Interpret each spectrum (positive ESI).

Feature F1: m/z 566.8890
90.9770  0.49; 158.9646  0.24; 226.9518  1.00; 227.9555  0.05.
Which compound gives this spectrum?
Likely inorganic or metal-containing ion. Estimated probability 0.80. tR 26.0 min.

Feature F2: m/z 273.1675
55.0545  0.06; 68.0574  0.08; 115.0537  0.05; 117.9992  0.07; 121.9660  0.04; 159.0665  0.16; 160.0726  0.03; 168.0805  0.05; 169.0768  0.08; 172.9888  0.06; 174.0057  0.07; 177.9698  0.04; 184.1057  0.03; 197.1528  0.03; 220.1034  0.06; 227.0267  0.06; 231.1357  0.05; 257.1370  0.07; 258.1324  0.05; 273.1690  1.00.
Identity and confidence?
Low-mass fragments fit 115.0537 C9H7+, 55.0545 C4H7+. tR 26.0 min.

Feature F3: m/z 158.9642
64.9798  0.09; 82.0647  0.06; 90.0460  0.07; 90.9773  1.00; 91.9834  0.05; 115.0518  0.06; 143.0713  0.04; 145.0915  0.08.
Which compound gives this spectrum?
Likely inorganic or metal-containing ion. This scan alone may not settle the call. Estimated probability 0.78. tR 26.0 min.

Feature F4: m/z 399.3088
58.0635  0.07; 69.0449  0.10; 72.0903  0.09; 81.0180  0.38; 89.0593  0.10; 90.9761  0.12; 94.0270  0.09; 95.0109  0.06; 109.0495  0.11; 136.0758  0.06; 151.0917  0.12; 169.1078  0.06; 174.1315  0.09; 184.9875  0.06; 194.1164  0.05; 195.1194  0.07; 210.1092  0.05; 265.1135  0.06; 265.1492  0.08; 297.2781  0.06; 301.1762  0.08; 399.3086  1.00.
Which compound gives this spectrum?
Low-mass fragments fit 169.1078 C7H13N4O+, 136.0758 C8H10NO+, 109.0495 C3H9O4+, 89.0593 C4H9O2+, 69.0449 C3H5N2+. Possible markers: 89.0593 (polyethylene glycol unit). tR 26.0 min.

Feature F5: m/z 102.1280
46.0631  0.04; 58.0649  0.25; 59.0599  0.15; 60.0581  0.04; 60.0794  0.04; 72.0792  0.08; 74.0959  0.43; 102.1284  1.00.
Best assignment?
[M+H]+ of C6H15N; best candidate, uncertain: Triethylamine, CCN(CC)CC. Class: Organonitrogen compounds. This scan alone may not settle the call. Estimated probability 0.56. tR 25.9 min.
Peaks:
- 58.0649: C3H8N+ loss of C3H8
- 74.0959: C4H12N+ loss of C2H4
- 102.1284: C6H16N+ (precursor)
Chance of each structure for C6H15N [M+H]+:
- Triethylamine, CCN(CC)CC: 0.56
- hexylamine, CCCCCCN: 0.03
- not listed: 0.41

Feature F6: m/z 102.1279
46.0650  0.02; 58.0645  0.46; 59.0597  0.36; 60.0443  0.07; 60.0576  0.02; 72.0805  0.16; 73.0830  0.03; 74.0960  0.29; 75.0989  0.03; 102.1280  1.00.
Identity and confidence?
Likely Triethylamine, CCN(CC)CC (C6H15N, [M+H]+). Estimated probability 0.74. tR 26.0 min.
Peaks:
- 46.0650: C2H8N+ loss of C4H8
- 58.0645: C3H8N+ loss of C3H8
- 72.0805: C4H10N+ loss of C2H6
- 74.0960: C4H12N+ loss of C2H4
- 102.1280: C6H16N+ (precursor)
Chance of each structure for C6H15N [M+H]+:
- Triethylamine, CCN(CC)CC: 0.74
- not listed: 0.26

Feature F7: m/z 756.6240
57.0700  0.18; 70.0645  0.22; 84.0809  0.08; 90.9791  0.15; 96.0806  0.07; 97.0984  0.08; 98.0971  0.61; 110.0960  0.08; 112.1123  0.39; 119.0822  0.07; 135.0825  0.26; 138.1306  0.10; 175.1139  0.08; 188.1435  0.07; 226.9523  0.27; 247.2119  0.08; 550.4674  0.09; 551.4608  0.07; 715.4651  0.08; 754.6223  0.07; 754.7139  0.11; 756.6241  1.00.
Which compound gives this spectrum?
Low-mass fragments fit 112.1123 C7H14N+, 110.0960 C7H12N+, 98.0971 C6H12N+, 96.0806 C6H10N+, 84.0809 C5H10N+, 70.0645 C4H8N+, 57.0700 C4H9+. Possible markers: 70.0645 (proline immonium). tR 26.0 min.

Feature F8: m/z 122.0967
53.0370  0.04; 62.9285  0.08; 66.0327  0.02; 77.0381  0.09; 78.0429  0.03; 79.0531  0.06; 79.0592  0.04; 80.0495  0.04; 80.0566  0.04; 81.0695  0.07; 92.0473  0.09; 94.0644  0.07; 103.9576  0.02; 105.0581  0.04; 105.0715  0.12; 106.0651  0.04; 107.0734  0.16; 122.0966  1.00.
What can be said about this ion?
The ion is C8H12N+. tR 26.0 min.

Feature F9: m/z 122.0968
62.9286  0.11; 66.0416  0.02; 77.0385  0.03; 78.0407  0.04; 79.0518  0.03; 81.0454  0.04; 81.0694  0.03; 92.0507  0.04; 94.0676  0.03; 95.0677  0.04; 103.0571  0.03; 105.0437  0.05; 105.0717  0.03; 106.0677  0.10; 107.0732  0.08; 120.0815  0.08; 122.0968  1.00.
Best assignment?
The ion is C8H12N+. tR 26.0 min.

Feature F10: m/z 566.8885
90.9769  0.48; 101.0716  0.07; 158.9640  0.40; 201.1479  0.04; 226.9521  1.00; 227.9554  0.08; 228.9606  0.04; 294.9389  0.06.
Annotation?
Likely inorganic or metal-containing ion. Estimated probability 0.80. tR 26.0 min.

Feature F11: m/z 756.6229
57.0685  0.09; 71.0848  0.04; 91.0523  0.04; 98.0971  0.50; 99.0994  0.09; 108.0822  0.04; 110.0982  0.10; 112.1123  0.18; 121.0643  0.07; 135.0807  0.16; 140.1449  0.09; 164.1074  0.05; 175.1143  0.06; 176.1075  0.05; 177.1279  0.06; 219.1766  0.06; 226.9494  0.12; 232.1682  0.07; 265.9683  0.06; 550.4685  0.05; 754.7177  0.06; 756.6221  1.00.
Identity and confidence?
Low-mass fragments fit 164.1074 C10H14NO+, 135.0807 C9H11O+, 112.1123 C7H14N+, 98.0971 C6H12N+. tR 26.0 min.

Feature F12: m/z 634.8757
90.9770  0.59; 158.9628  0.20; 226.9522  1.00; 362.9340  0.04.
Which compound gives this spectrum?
Likely inorganic or metal-containing ion. Estimated probability 0.80. tR 26.0 min.

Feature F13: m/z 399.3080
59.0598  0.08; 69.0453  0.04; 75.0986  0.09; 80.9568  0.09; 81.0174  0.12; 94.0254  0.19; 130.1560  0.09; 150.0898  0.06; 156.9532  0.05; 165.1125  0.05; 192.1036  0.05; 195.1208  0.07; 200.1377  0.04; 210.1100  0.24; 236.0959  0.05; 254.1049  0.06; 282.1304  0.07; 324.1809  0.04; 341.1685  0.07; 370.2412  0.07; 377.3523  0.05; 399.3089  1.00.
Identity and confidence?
Low-mass fragments fit 69.0453 C3H5N2+, 59.0598 C2H7N2+. tR 26.0 min.

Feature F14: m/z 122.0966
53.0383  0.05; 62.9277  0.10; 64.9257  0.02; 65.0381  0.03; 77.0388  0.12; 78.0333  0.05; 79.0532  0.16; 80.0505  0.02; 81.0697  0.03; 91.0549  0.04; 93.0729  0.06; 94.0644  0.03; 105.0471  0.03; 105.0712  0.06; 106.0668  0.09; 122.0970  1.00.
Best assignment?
The ion is C8H12N+. This scan alone may not settle the call. tR 26.0 min.

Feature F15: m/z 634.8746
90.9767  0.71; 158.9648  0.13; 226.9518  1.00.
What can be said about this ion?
Likely inorganic or metal-containing ion. Estimated probability 0.80. tR 26.0 min.

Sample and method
Organism: Pseudomonas aeruginosa
Instrument: timsTOF Pro
Study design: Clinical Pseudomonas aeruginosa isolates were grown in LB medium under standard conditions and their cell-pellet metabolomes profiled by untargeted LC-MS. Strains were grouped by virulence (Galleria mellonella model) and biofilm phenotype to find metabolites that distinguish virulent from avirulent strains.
Strain: isolate ESP067
Time: grown to OD600 about 2
Extract: methanol
Material: bacterial cell pellet
Method: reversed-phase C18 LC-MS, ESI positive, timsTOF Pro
Medium: LB medium
Dataset: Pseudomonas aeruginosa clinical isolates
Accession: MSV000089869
